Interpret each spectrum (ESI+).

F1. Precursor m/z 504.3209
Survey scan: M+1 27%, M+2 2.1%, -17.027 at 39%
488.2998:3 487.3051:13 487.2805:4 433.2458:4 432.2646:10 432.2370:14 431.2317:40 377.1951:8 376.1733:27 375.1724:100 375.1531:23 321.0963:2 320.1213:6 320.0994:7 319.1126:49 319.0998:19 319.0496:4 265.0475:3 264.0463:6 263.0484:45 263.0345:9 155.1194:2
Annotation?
Ion formula probably C29H47NO4P+. This ion alone may not settle the call. tR 109 s. CE 20.

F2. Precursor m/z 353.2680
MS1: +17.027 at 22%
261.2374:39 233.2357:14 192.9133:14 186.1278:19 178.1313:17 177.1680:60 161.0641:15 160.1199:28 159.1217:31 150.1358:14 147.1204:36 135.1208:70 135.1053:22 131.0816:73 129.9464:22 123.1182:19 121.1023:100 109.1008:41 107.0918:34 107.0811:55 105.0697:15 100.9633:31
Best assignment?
Ion formula probably C21H37O4+. Much of the strong signal is not assigned to this ion. tR 121 s. CE 20.

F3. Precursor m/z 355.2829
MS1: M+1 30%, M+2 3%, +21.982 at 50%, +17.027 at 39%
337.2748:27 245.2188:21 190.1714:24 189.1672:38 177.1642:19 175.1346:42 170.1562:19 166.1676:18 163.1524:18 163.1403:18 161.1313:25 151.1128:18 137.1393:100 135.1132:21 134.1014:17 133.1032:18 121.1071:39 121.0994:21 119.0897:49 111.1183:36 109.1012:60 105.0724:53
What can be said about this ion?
Ion formula probably C21H39O4+. Much of the strong signal is not assigned to this ion. tR 138 s. CE 20.

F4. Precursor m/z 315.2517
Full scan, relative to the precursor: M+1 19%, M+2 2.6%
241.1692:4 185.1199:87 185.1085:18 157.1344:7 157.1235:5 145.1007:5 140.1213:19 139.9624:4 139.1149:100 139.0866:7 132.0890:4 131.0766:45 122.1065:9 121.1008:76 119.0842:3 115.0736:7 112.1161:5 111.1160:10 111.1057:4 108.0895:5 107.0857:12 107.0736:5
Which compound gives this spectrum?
Ion formula C18H35O4+; adduct and structure open. This scan alone may not settle the call. Much of the strong signal is not assigned to this ion. tR 139 s. CE 20.

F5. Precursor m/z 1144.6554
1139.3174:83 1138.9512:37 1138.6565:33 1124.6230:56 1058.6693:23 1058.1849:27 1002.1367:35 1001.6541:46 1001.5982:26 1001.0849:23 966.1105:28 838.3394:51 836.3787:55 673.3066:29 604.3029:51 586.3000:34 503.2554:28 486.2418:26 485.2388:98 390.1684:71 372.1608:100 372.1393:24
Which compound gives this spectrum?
Reads as multiply charged ion. This ion alone may not settle the call. (p = 0.90) The spectrum may be mixed. tR 143 s. CE 20.

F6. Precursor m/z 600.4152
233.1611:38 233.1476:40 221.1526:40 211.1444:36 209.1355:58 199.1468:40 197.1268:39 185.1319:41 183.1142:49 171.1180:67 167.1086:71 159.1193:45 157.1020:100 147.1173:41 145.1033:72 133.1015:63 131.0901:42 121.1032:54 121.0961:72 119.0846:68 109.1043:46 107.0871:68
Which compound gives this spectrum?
By mass alone: 157.1020 C12H13+, 147.1173 C11H15+, 133.1015 C10H13+. tR 153 s. CE 20.

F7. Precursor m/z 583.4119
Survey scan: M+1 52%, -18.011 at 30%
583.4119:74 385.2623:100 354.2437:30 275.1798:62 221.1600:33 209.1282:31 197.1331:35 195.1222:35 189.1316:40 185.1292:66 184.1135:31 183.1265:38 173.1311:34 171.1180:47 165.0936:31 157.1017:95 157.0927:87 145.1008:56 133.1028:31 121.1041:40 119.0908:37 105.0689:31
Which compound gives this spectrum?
Ion formula probably C40H55O3+. Much of the strong signal is not assigned to this ion. tR 154 s. CE 20.

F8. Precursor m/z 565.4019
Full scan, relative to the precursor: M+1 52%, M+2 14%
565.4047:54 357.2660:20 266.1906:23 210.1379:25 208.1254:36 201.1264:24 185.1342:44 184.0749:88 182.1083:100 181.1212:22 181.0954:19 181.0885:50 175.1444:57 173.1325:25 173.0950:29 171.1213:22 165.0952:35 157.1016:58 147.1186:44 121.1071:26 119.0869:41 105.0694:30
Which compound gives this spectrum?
By mass alone: 173.1325 C13H17+, 157.1016 C12H13+, 105.0694 C8H9+. tR 155 s. CE 20.

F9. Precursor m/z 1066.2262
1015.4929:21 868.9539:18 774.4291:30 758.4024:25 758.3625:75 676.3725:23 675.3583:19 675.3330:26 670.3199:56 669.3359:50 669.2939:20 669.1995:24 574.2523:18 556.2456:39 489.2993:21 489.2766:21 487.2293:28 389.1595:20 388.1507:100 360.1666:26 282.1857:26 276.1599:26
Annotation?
Reads as multiply charged ion. This ion alone may not settle the call. (p = 0.90) The spectrum may be mixed. tR 176 s. CE 20.

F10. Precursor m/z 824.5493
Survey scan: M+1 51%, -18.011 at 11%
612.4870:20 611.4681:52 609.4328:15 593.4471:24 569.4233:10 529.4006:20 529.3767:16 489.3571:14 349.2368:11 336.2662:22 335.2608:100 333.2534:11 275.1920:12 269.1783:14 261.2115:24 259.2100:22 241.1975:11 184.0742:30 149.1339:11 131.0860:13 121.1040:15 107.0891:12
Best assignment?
By mass alone: 131.0860 C10H11+. tR 178 s. CE 20.

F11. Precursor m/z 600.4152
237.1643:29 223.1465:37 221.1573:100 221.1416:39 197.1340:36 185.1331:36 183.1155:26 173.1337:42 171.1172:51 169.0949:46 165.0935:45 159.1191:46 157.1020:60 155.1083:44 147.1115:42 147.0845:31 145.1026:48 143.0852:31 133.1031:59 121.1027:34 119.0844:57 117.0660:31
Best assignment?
By mass alone: 171.1172 C13H15+, 157.1020 C12H13+, 143.0852 C11H11+. tR 181 s. CE 20.

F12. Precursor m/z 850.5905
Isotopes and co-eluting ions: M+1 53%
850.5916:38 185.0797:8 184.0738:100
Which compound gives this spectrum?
Probably PC 40:6;O, C48H84NO9P, as [M+H]+. (p = 0.72). tR 184 s. CE 20.
Peaks: 850.5916 = C48H85NO9P+ (precursor) | 184.0738 = C5H15NO4P+

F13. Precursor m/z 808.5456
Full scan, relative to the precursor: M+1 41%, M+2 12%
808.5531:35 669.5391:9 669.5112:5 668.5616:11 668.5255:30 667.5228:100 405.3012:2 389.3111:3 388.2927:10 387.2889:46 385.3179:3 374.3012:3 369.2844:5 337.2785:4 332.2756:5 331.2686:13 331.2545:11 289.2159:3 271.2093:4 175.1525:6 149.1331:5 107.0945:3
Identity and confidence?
Probably PE 40:6;O, C45H78NO9P, as [M+H]+. This scan alone may not settle the call. (p = 0.78). tR 186 s. CE 20.
Peaks: 808.5531 = C45H79NO9P+ (precursor) | 669.5391 = C43H74O3P+ | 669.5112 = C42H69O6+ | 668.5616 = C43H74NO4+ | 667.5228 = C43H72O3P+ | 387.2889 = C25H39O3+ | 149.1331 = C11H17+

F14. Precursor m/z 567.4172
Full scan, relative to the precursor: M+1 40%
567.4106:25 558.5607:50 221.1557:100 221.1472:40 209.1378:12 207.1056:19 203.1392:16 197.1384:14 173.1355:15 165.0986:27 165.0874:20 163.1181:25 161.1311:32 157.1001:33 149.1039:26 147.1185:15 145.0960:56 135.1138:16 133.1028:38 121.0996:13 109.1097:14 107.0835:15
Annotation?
Ion formula C40H55O2+; adduct and structure open. This scan alone may not settle the call. Much of the strong signal is not assigned to this ion. tR 188 s. CE 20.

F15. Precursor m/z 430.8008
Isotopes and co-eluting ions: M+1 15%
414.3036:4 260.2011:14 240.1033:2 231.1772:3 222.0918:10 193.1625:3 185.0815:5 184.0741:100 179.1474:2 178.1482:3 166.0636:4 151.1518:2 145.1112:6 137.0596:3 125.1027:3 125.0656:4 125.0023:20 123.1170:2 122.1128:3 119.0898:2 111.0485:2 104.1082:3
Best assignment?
Reads as multiply charged ion. This ion alone may not settle the call. (p = 0.90). tR 192 s. CE 20.

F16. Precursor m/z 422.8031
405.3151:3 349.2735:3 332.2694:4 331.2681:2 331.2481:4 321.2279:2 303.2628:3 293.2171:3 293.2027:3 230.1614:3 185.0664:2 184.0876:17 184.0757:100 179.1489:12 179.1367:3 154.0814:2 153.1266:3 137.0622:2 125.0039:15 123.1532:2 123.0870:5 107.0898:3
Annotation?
Reads as multiply charged ion. This ion alone may not settle the call. (p = 0.90). tR 192 s. CE 20.

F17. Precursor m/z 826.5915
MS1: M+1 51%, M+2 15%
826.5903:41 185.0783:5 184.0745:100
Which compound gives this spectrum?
Ion formula probably C46H85NO9P+. This scan alone may not settle the call. tR 193 s. CE 20.

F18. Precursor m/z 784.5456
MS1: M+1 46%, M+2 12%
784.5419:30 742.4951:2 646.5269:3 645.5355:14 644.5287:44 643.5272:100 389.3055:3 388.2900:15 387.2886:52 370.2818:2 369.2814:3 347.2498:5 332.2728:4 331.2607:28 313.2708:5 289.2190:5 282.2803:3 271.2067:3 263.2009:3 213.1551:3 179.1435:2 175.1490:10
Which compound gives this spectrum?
Ion formula probably C43H79NO9P+. (p = 0.82). tR 194 s. CE 20.
Peaks: 784.5419 = C43H79NO9P+ (precursor) | 645.5355 = C41H74O3P+ | 643.5272 = C41H71O5+ | 387.2886 = C25H39O3+ | 175.1490 = C13H19+

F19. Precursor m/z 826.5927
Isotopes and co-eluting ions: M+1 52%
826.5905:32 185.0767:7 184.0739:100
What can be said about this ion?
Ion formula probably C46H85NO9P+. (p = 0.62). tR 195 s. CE 20.
Peaks: 826.5905 = C46H85NO9P+ (precursor) | 184.0739 = C5H15NO4P+

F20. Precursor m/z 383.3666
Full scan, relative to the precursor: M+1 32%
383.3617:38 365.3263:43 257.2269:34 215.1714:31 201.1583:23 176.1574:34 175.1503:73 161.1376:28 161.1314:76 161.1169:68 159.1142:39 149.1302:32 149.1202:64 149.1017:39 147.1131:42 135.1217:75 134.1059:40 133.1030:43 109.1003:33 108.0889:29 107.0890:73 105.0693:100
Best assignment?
Ion formula probably C28H47+. This scan alone may not settle the call. Much of the strong signal is not assigned to this ion. tR 196 s. CE 20.

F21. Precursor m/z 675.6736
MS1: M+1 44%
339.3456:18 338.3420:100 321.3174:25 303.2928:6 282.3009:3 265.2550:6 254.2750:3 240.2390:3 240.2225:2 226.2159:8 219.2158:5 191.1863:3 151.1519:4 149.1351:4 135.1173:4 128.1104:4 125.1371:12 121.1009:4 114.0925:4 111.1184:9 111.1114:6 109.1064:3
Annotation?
Ion formula probably C44H87N2O2+. This spectrum alone may not be enough to confirm it. (p = 0.64). tR 201 s. CE 20.
Peaks: 338.3420 = C22H44NO+ | 226.2159 = C14H28NO+

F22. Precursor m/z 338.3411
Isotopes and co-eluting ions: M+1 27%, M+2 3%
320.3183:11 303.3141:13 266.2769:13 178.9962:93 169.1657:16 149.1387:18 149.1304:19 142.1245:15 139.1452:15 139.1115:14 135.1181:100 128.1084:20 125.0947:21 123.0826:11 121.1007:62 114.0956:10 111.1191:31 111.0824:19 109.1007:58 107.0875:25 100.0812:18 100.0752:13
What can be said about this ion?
Ion formula probably C22H44NO+. Much of the strong signal is not assigned to this ion. tR 202 s. CE 20.

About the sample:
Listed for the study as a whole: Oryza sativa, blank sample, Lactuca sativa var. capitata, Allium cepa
Acquired on: Waters Xevo G2 Q-Tof
Run details: organism: Corchorus olitorius; tissue: leaf, stem; growth med: soil (promix and vermiculite)
Title: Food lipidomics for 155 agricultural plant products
